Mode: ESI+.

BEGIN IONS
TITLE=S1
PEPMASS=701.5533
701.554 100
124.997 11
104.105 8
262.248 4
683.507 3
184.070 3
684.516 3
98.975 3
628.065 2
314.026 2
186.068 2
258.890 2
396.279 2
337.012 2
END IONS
Best ion formula, uncertain: C39H78N2O6P+. Retention time: 14.9 min.

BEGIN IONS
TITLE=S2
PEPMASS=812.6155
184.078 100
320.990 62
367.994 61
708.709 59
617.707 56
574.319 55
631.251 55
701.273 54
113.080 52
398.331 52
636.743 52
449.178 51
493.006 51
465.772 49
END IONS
Best ion formula, uncertain: C46H87NO8P+. Some main peaks are unassigned, so the spectrum may be mixed. Retention time: 14.8 min.

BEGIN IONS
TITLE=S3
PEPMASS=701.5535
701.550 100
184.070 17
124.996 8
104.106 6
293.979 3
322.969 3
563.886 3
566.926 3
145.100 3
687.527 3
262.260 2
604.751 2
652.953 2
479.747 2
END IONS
Best ion formula, uncertain: C39H78N2O6P+. Retention time: 14.6 min.

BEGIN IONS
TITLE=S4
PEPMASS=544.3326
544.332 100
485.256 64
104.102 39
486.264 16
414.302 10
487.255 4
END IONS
Best ion formula, uncertain: C26H52NNaO7P+. A better scan would help confirm this. Some main peaks are unassigned, so the spectrum may be mixed. Retention time: 15.8 min.

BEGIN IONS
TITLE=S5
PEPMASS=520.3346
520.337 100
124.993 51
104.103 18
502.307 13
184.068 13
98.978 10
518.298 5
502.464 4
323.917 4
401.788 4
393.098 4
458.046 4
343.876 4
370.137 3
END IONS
Best ion formula, uncertain: C26H51NO7P+. A better scan would help confirm this. Retention time: 14.4 min.

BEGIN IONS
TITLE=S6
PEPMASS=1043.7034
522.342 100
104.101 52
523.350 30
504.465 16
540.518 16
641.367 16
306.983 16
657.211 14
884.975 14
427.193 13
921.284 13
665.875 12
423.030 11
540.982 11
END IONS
The ion is C52H105N2O14P2+. A better scan would help confirm this. Some main peaks are unassigned, so the spectrum may be mixed. Retention time: 15.9 min.

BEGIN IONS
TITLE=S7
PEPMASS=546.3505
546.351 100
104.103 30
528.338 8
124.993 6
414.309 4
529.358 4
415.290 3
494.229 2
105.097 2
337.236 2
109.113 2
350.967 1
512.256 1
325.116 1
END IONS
Best ion formula, uncertain: C26H54NNaO7P+. Retention time: 15.4 min.

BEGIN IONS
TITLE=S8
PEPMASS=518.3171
459.242 100 C21H41NaO7P+ (C3H9N lost)
518.318 71 C24H50NNaO7P+ precursor
104.103 42
460.254 17
461.238 5
END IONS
Probably LPC 16:0, C24H50NO7P, as [M+Na]+. A better scan would help confirm this. Retention time: 15.3 min.

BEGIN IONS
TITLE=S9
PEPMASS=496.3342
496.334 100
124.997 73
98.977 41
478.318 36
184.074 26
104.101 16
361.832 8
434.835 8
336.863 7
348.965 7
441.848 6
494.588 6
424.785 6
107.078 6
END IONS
Best ion formula, uncertain: C24H51NO7P+. A better scan would help confirm this. Retention time: 14.9 min.

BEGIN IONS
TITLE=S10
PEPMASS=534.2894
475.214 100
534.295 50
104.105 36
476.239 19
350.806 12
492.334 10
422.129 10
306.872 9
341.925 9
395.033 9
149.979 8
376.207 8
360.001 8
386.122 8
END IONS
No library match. No confident formula. Neutral losses: C3H9N to 475.214. By mass alone: 104.105 C5H14NO+. Possible markers: 104.105 (choline). Retention time: 15.4 min.

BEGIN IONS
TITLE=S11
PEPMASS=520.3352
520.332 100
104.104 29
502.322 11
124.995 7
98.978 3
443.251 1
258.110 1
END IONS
The ion is C26H51NO7P+. Retention time: 14.8 min.

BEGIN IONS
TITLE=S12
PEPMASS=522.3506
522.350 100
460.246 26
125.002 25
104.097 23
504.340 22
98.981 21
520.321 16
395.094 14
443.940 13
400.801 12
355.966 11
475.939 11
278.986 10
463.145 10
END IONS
Best ion formula, uncertain: C26H53NO7P+. A better scan would help confirm this. Retention time: 15.5 min.

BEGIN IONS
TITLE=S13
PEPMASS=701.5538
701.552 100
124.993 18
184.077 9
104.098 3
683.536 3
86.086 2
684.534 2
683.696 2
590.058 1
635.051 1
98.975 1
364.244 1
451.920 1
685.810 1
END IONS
Best ion formula, uncertain: C39H78N2O6P+. Retention time: 15.1 min.

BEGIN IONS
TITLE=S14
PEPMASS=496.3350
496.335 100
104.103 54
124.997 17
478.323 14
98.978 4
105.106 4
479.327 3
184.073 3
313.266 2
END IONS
The ion is C24H51NO7P+. Retention time: 15.3 min.

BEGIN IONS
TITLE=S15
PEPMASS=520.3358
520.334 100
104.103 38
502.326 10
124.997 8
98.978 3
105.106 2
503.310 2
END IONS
The ion is C26H51NO7P+. Retention time: 14.8 min.

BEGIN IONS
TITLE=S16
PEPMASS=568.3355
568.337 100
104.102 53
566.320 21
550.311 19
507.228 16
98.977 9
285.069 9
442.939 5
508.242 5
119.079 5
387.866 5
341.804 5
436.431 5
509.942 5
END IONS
Best ion formula, uncertain: C30H51NO7P+. A better scan would help confirm this. Retention time: 14.7 min.

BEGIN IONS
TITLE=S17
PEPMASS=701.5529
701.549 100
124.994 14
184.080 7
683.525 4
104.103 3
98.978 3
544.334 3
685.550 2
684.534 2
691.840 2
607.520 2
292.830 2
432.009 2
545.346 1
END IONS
The ion is C39H78N2O6P+. A better scan would help confirm this. Retention time: 15.7 min.

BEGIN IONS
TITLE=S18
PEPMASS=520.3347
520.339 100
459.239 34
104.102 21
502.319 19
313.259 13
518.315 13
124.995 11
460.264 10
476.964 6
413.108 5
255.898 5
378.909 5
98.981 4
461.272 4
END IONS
The ion is C26H51NO7P+. A better scan would help confirm this. Retention time: 14.9 min.

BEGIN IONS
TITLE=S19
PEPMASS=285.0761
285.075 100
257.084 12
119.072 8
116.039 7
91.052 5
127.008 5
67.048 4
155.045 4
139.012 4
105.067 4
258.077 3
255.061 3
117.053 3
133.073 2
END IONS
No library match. No confident formula. By mass alone: 139.012 C5H3N2O3+, 117.053 C5H9O3+. Retention time: 14.6 min.

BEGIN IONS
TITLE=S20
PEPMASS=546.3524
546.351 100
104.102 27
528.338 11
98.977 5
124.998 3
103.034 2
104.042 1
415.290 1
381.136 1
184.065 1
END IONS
The ion is C28H53NO7P+. Retention time: 15.3 min.

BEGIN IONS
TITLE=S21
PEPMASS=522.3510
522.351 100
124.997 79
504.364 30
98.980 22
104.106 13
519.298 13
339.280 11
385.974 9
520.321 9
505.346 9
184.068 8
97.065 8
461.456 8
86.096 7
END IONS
Best ion formula, uncertain: C26H53NO7P+. Some main peaks are unassigned, so the spectrum may be mixed. Retention time: 15.5 min.

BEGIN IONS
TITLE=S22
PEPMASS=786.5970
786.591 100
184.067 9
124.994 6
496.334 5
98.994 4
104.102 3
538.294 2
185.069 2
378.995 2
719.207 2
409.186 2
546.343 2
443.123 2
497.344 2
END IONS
Best ion formula, uncertain: C44H85NO8P+. Retention time: 15.3 min.

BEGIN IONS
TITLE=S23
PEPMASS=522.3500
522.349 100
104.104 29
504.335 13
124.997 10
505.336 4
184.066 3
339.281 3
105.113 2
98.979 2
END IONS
Best ion formula, uncertain: C26H53NO7P+. A better scan would help confirm this. Retention time: 15.9 min.

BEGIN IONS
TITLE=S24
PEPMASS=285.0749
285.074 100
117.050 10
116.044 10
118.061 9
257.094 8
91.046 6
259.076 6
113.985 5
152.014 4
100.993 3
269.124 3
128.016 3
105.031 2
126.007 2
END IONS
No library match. No confident formula. Retention time: 16.2 min.

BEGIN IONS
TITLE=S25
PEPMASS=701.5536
701.551 100 C39H78N2O6P+ precursor
124.995 18
184.076 14 C12H10NO+
104.105 6 C5H14NO+
683.558 3
98.974 3
684.548 2
428.245 2
275.801 2
390.945 2
503.324 2 C25H48N2O6P+ (C14H30 lost)
699.096 2
500.467 2
629.011 2
END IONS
Best ion formula, uncertain: C39H78N2O6P+. Retention time: 14.9 min.

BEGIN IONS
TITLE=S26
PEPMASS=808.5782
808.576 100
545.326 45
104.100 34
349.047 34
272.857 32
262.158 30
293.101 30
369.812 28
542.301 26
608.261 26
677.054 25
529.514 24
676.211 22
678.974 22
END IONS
The ion is C44H84NNaO8P+. This ion alone may not settle the call. Retention time: 15.7 min.

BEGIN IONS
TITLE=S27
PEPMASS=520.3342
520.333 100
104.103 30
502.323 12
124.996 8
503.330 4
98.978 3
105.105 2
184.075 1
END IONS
The ion is C26H51NO7P+. Retention time: 14.6 min.

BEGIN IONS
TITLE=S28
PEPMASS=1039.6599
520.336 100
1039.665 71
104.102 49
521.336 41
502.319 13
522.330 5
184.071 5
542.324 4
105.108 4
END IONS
Best ion formula, uncertain: C52H101N2O14P2+. This ion alone may not settle the call. Some main peaks are unassigned, so the spectrum may be mixed. Retention time: 14.7 min.

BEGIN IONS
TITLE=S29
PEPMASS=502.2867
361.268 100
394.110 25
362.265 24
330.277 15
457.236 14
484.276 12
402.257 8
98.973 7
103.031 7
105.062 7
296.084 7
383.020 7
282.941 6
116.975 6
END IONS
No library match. No confident formula. Neutral losses: H2O to 484.276, C2H8NO4P to 361.268. Retention time: 14.5 min.

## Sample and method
Organism: Homo sapiens
Mass spectrometer: micrOTOF-Q II
This injection: method: reverse phase C18, ESI positive, micrOTOF-Q II; extract: acetonitrile-methanol (1:1); clinical group: COVID-19 (SARS-CoV-2), hospitalized; material: blood
Dataset: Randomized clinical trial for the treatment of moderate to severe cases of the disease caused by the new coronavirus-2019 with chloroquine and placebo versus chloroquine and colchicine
